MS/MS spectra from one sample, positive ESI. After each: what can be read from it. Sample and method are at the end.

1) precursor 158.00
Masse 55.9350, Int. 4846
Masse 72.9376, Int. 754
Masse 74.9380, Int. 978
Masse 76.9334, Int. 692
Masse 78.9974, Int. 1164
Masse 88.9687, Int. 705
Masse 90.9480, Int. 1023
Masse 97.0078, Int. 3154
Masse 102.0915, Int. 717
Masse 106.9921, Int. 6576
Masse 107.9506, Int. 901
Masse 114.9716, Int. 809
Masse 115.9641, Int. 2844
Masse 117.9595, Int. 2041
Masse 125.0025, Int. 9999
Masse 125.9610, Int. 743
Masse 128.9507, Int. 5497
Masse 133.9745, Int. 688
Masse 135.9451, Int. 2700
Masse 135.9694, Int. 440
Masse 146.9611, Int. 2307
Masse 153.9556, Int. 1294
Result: Likely inorganic or metal-containing ion. RT = 4.1 min

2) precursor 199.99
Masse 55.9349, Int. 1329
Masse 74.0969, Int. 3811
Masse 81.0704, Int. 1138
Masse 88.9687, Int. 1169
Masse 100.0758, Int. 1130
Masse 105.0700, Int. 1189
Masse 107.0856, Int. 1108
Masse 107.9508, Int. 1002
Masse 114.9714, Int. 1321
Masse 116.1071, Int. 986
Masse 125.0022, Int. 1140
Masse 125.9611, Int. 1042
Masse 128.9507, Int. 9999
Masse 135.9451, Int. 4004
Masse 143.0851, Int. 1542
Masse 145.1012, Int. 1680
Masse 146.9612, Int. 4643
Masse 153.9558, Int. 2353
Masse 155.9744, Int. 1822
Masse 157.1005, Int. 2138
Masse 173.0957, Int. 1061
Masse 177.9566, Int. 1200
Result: Likely iron adduct ion: FeC4H13O3Cl+. RT = 4.1 min

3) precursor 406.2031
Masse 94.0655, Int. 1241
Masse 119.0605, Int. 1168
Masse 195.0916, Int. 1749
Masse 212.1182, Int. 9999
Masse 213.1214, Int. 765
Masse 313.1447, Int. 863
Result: By mass alone: 119.0605 C7H7N2+, 94.0655 C6H8N+. Formula: undetermined. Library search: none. RT = 4.2 min

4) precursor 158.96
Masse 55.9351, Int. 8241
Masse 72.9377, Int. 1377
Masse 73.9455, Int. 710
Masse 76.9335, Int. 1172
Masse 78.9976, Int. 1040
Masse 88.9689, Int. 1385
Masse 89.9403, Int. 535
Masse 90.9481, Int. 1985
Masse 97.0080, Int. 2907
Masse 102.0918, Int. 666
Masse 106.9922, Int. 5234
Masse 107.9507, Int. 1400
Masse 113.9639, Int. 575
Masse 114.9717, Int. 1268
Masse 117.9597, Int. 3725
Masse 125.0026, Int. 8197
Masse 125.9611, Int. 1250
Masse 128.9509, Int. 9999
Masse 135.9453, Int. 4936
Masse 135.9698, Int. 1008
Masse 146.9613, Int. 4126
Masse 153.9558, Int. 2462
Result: Likely inorganic or metal-containing ion. RT = 4.2 min

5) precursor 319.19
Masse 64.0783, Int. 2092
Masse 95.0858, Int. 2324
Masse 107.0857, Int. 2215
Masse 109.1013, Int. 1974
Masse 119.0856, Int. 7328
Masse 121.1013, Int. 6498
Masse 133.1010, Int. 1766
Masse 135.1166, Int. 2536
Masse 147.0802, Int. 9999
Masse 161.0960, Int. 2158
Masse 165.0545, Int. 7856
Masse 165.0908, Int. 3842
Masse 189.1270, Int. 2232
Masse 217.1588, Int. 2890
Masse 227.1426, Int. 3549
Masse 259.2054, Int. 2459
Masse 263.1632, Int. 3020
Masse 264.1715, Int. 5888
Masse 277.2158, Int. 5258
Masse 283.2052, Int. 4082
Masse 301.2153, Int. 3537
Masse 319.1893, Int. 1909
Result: By mass alone: 119.0856 C9H11+, 109.1013 C8H13+, 107.0857 C8H11+, 95.0858 C7H11+. Formula: undetermined. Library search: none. RT = 4.1 min

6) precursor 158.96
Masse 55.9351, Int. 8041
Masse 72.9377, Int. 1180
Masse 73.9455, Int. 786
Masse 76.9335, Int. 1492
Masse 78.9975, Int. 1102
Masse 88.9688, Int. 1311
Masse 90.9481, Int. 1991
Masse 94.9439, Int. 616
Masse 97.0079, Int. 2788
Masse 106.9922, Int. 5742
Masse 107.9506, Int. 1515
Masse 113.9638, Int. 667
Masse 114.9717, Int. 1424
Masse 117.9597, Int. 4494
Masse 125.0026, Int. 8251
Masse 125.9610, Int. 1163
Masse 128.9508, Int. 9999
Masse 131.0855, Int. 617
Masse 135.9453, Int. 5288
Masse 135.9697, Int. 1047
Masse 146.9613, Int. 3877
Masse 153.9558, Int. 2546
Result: Likely inorganic or metal-containing ion. RT = 4.2 min

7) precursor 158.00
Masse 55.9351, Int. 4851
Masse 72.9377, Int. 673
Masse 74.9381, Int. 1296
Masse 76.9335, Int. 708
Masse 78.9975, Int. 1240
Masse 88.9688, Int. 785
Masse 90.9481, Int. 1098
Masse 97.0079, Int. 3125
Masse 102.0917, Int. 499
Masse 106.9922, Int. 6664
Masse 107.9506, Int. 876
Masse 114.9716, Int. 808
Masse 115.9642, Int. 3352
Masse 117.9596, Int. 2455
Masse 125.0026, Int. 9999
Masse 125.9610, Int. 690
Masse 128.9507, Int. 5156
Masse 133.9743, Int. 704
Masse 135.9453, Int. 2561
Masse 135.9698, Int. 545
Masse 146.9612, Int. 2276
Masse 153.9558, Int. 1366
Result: Likely inorganic or metal-containing ion. RT = 4.2 min

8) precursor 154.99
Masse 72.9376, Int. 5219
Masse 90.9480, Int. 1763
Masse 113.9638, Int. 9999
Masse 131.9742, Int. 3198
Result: Likely inorganic or metal-containing ion. RT = 4.2 min

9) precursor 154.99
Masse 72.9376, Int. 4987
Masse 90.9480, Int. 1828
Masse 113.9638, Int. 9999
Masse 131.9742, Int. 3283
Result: Likely inorganic or metal-containing ion. RT = 4.1 min

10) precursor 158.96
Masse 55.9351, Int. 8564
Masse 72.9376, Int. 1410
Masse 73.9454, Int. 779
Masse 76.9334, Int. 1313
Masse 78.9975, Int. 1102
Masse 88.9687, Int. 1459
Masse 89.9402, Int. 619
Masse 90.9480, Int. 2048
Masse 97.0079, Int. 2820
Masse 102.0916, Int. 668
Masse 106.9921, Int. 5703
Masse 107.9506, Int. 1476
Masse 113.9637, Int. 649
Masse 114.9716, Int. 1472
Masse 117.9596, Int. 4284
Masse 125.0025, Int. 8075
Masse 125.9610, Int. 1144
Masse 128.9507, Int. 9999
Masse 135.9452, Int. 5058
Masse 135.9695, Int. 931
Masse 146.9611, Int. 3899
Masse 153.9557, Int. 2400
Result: Likely inorganic or metal-containing ion. RT = 4.1 min

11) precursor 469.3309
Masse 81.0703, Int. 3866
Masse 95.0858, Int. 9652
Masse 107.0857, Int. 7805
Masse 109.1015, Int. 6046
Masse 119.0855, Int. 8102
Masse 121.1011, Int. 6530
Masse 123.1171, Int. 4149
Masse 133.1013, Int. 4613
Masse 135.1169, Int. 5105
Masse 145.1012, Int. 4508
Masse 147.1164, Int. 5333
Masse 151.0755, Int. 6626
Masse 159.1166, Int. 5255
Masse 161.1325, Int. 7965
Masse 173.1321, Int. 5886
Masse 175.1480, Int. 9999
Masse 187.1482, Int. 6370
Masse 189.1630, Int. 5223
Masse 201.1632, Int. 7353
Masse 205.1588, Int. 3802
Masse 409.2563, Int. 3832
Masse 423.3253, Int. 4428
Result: By mass alone: 173.1321 C13H17+, 161.1325 C12H17+, 119.0855 C9H11+, 109.1015 C8H13+, 107.0857 C8H11+, 95.0858 C7H11+, 81.0703 C6H9+. Formula: undetermined. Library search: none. RT = 4.2 min

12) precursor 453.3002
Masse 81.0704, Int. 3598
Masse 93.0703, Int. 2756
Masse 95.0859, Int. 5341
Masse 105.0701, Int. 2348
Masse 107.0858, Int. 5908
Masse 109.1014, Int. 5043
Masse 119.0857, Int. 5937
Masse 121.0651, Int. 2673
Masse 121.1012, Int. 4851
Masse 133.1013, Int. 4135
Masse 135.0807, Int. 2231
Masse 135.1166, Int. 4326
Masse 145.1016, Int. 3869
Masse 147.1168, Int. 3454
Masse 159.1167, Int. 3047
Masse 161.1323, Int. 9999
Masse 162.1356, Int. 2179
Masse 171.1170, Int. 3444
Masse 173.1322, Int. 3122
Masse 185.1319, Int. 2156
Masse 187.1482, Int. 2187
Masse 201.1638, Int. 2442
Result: By mass alone: 173.1322 C13H17+, 171.1170 C13H15+, 161.1323 C12H17+, 135.0807 C9H11O+, 121.0651 C8H9O+, 119.0857 C9H11+, 109.1014 C8H13+, 107.0858 C8H11+, 105.0701 C8H9+, 95.0859 C7H11+, 93.0703 C7H9+, 81.0704 C6H9+. Formula: undetermined. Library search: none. RT = 4.2 min

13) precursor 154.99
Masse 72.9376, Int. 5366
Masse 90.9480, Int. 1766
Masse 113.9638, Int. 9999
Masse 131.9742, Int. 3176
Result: Likely inorganic or metal-containing ion. RT = 4.2 min

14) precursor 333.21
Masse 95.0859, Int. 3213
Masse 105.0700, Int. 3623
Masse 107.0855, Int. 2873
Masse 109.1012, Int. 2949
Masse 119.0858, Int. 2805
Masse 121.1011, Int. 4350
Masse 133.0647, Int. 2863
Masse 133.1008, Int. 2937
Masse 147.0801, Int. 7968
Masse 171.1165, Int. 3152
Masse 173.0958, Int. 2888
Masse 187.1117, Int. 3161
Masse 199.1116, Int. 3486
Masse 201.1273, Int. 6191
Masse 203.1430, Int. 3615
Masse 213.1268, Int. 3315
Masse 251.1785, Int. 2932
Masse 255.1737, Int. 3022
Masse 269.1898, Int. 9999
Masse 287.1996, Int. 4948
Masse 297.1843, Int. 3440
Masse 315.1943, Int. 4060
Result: By mass alone: 171.1165 C13H15+, 119.0858 C9H11+, 109.1012 C8H13+, 107.0855 C8H11+, 105.0700 C8H9+, 95.0859 C7H11+. Formula: undetermined. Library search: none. RT = 4.1 min

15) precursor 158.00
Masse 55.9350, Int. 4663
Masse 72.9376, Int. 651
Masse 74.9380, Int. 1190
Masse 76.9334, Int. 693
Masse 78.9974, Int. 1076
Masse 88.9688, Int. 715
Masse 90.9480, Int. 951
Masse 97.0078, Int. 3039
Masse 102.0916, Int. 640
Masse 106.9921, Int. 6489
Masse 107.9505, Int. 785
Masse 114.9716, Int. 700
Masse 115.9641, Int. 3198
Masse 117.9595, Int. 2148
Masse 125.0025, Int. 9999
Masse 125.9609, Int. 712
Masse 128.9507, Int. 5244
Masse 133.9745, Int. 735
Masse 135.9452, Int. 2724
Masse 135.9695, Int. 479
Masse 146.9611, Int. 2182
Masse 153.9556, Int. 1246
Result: Likely inorganic or metal-containing ion. RT = 4.1 min

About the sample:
Source: Euphorbiaceae
MS platform: Q-Exactive Plus
Preparation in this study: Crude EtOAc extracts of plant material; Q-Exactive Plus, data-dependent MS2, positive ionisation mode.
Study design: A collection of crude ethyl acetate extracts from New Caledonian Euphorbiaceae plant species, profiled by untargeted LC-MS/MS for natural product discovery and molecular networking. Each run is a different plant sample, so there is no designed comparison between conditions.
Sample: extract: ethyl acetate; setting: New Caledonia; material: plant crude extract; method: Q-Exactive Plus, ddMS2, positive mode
Dataset: New Caledonian Euphorbiaceae part1
Keywords: euphorbiaceae, new-caledonia
